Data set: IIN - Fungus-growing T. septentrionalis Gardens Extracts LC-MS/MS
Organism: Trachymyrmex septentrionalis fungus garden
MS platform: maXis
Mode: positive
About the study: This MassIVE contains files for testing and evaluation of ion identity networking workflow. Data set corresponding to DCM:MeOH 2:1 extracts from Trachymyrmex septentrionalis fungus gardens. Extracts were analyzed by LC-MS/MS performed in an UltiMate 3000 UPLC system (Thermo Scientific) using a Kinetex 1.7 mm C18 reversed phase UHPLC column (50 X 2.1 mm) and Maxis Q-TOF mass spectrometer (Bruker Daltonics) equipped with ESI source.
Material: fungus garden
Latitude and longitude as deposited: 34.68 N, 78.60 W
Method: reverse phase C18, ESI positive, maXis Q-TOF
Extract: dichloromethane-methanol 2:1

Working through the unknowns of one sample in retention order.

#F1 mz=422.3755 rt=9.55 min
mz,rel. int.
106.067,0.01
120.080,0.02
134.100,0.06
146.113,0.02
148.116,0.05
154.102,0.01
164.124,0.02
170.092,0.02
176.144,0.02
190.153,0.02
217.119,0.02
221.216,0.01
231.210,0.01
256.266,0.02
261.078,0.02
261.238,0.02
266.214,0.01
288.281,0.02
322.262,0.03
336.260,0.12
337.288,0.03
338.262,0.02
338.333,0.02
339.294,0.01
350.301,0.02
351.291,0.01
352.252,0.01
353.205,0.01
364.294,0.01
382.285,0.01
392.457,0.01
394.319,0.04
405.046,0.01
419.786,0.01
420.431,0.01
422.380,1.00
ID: Ion formula probably C30H48N+. A better scan would help confirm this.

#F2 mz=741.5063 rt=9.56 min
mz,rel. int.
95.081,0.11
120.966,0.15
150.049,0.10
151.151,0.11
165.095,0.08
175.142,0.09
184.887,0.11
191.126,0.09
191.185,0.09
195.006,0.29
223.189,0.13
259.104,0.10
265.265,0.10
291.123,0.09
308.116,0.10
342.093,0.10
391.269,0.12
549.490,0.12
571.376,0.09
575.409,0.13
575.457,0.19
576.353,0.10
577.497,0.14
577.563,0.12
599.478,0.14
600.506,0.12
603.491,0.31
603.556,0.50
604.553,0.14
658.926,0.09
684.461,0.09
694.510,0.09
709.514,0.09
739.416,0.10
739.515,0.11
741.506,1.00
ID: Ion formula probably C41H74O9P+. A better scan would help confirm this.

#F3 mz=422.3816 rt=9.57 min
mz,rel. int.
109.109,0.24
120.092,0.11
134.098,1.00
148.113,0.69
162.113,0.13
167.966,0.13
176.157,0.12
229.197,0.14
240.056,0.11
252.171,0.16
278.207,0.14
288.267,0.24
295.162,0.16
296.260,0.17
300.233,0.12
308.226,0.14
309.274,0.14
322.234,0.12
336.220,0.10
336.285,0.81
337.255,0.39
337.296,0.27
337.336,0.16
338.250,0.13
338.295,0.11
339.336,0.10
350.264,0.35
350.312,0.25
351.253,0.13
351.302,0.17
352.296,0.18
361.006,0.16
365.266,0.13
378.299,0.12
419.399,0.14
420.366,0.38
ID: Ion formula probably C30H48N+. A better scan would help confirm this.

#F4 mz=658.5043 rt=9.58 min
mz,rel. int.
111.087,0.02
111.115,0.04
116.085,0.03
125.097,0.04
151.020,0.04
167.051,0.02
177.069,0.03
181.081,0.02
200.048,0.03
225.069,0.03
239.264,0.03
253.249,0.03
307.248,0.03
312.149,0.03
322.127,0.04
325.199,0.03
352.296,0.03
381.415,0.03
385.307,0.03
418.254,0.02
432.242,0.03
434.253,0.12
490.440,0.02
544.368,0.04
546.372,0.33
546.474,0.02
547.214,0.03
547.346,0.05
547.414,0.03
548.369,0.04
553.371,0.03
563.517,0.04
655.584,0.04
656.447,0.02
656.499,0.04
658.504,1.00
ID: By mass alone: 125.097 C8H13O+, 111.115 C8H15+. No confident formula. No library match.

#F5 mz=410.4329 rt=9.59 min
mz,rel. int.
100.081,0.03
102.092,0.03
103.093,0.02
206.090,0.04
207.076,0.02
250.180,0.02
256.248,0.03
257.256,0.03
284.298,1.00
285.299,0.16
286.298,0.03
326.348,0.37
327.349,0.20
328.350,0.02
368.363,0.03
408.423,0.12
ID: Ion formula C27H56NO+; adduct and structure open. A better scan would help confirm this. Much of the strong signal is not assigned to this ion.

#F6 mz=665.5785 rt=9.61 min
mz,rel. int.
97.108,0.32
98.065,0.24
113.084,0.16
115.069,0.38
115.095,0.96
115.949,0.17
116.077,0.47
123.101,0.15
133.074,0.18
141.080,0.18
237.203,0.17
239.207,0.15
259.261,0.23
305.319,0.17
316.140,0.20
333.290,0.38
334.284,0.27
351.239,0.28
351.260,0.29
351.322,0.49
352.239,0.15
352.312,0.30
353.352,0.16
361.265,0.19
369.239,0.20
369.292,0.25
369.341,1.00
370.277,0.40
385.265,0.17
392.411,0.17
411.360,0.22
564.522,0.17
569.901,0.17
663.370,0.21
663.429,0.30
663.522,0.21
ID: Ion formula probably C40H77N2O5+. A better scan would help confirm this.

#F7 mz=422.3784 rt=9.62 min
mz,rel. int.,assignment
120.077,0.02,
133.099,0.01,
134.097,0.06,C9H12N+
135.099,0.01,
136.095,0.01,
140.108,0.02,
148.114,0.11,
154.958,0.01,
162.121,0.02,
163.123,0.01,
176.141,0.01,
197.937,0.01,
204.013,0.02,
240.153,0.01,
243.177,0.01,
256.263,0.02,
264.174,0.01,
283.296,0.01,
288.276,0.01,
291.143,0.01,
294.226,0.01,
322.252,0.01,C23H32N+
336.267,0.22,C24H34N+ (C6H14 lost)
337.271,0.06,
338.274,0.02,
339.998,0.01,
347.821,0.01,
350.287,0.04,C25H36N+ (C5H12 lost)
351.275,0.03,
351.298,0.02,
354.223,0.01,
364.302,0.03,C26H38N+ (C4H10 lost)
378.317,0.01,
394.312,0.01,
420.412,0.01,
422.375,1.00,C30H48N+ (precursor)
ID: Ion formula probably C30H48N+.

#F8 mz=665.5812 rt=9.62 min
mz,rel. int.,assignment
115.058,0.10,
115.085,0.86,C5H11N2O+
116.071,0.20,C5H10NO2+
116.110,0.14,
129.104,0.13,
133.096,0.12,
137.124,0.13,
141.087,0.15,
169.100,0.12,C13H13+
170.076,0.10,
187.115,0.14,
202.113,0.11,
225.092,0.13,C15H13O2+
237.220,0.28,C16H29O+
265.187,0.13,
280.256,0.11,
297.205,0.14,C17H29O4+
310.267,0.13,
310.366,0.15,
333.294,0.20,
351.310,0.67,
352.287,0.51,
352.306,0.54,
353.293,0.36,C24H37N2+
364.369,0.11,
369.322,1.00,
370.329,0.21,C22H44NO3+
383.312,0.13,
387.330,0.27,
411.368,0.22,
564.513,0.12,C39H66NO+
565.471,0.12,
622.045,0.22,
637.439,0.10,
663.488,0.29,
665.591,0.34,
ID: Ion formula probably C40H77N2O5+. The call may need more than this one scan.
Ranked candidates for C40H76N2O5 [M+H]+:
- 0.12 CCCCCCCCCCCCCC(CC(=O)NC(CCCN)C(=O)O)OC(=O)CCCCCCCCCC1CC1CCCCCC
- 0.06 CCCCCCCCCC=CCCCCCCCC(=O)OC(CCCCCCCC)CCCCCCC(=O)NC(CCCN)C(=O)O
- 0.82 none of these

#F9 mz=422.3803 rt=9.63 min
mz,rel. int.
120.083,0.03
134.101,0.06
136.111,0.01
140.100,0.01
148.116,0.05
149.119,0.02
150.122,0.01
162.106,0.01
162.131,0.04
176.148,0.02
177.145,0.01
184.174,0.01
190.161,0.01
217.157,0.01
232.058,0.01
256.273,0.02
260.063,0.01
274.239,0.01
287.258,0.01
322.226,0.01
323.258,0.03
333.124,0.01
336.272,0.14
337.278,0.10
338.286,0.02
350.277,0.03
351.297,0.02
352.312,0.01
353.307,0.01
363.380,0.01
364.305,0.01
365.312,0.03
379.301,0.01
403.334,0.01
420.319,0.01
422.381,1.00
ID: Ion formula probably C30H48N+. A better scan would help confirm this.

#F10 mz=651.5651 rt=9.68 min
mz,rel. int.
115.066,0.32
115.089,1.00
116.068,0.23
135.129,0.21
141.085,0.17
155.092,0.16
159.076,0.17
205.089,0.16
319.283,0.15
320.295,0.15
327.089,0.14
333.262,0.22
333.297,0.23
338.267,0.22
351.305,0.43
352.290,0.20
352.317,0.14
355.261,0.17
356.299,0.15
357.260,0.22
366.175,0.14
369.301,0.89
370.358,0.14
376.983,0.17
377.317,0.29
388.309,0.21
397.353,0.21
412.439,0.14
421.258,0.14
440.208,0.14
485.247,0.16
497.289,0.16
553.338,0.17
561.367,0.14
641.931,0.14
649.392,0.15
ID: Ion formula probably C39H75N2O5+. A better scan would help confirm this.

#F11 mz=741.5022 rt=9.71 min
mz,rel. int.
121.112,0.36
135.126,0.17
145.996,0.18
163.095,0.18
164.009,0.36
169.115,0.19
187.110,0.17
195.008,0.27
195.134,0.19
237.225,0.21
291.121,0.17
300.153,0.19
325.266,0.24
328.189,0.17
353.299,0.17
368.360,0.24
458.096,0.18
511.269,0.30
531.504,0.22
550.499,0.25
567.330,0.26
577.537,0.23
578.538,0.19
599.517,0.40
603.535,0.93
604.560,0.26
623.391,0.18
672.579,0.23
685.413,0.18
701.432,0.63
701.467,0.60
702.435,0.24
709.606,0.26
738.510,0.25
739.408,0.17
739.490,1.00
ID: Ion formula probably C41H74O9P+. A better scan would help confirm this.

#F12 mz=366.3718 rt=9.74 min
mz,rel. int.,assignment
114.086,0.05,
144.139,0.03,
175.152,0.03,
181.096,0.04,
197.115,0.04,
199.930,0.03,
199.971,0.05,
214.223,0.06,
269.168,0.04,
284.296,1.00,C18H38NO+ (C6H10 lost)
285.296,0.41,
285.341,0.02,
286.293,0.04,
291.280,0.03,
294.192,0.05,
302.206,0.06,
312.321,0.03,
364.305,0.03,
364.369,0.05,
366.368,0.14,
ID: Ion formula probably C24H48NO+. A better scan would help confirm this.

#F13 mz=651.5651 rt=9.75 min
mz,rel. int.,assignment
97.101,0.19,C7H13+
99.066,0.13,
115.084,1.00,
141.065,0.14,C6H9N2O2+
159.073,0.12,
189.126,0.12,C13H17O+
219.180,0.11,
221.068,0.12,
221.227,0.13,C16H29+
237.150,0.15,C14H21O3+
238.215,0.12,C15H28NO+
254.251,0.15,
259.132,0.12,C16H19O3+
309.287,0.13,C19H37N2O+
309.357,0.11,
333.264,0.37,C18H37O5+
333.352,0.17,C24H45+
351.283,0.20,C17H39N2O5+
351.328,0.41,C23H43O2+
352.279,0.45,
355.289,0.12,
369.302,0.23,C22H41O4+
371.334,0.16,
377.330,0.14,
387.321,0.21,C21H43N2O4+
388.287,0.11,
397.336,0.15,
406.331,0.12,C25H44NO3+
411.284,0.13,C22H39N2O5+
425.212,0.12,
453.214,0.15,
479.223,0.12,
526.430,0.11,
648.009,0.14,
649.410,0.18,
651.560,0.28,C39H75N2O5+ (precursor)
ID: Ion C39H75N2O5+, likely [M+H]+ of C39H74N2O5; structure open. Likely class: Carboxylic acids and derivatives. A better scan would help confirm this.
Ranked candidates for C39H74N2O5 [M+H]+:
- 0.07 CCCCCCCCC=CCCCCCCCC(=O)OC(CCCCCCCCCCCCC)CC(=O)NC(CCCN)C(=O)O (in silico)
- 0.06 CCCCCCCCC=CCCCCCCCC(=O)OC(CCCCCCCC)CCCCCCC(=O)NC(CCCN)C(=O)O
- 0.87 none of these

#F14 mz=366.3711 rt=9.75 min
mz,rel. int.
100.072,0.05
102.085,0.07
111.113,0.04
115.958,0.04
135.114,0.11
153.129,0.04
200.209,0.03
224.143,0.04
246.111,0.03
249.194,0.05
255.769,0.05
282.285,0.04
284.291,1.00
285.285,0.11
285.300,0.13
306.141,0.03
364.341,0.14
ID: Ion formula C24H48NO+; adduct and structure open. A better scan would help confirm this. Much of the strong signal is not assigned to this ion.

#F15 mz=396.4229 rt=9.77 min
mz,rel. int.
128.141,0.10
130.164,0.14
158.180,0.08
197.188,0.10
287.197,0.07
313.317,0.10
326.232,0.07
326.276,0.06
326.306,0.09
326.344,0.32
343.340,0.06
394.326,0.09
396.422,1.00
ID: Ion formula probably C26H54NO+. A better scan would help confirm this.

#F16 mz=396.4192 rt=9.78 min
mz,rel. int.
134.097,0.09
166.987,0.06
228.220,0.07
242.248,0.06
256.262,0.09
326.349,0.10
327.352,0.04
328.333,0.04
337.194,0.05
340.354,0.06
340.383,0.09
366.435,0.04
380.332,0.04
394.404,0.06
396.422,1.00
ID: Ion formula probably C26H54NO+. A better scan would help confirm this.
